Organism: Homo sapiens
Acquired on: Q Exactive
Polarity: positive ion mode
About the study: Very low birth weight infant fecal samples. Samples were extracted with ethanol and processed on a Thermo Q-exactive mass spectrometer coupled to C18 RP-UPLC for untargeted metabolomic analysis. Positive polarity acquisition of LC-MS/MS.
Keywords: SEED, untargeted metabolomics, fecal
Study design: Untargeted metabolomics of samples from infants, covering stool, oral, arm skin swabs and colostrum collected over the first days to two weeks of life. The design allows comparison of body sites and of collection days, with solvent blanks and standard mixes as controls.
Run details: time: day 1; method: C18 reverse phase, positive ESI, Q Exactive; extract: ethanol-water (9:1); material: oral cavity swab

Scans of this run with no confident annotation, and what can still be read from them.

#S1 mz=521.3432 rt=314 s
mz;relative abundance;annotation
521.3433;100;C28H50NaO7+ (precursor)
209.0787;35;C9H14NaO4+
89.0599;20;
73.0289;17;C3H5O2+
57.0704;9;C4H9+
133.0856;8;
90.9765;7;
71.0858;7;C5H11+
85.1014;4;C6H13+
87.0442;3;C4H7O2+
363.1674;3;
81.0700;3;C6H9+
161.0958;2;C11H13O+
80.9481;2;
Result: Ion formula probably C28H50NaO7+.

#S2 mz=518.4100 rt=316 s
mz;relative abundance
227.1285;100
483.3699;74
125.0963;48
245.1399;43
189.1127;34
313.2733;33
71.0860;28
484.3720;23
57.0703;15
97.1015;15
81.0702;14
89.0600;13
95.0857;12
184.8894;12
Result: Small ions: 97.1015 C7H13+, 95.0857 C7H11+, 89.0600 C4H9O2+, 81.0702 C6H9+, 71.0860 C5H11+, 57.0703 C4H9+. No formula scored well. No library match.

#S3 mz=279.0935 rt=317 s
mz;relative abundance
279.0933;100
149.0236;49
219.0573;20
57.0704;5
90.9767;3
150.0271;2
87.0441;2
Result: The ion is C18H16OP+.
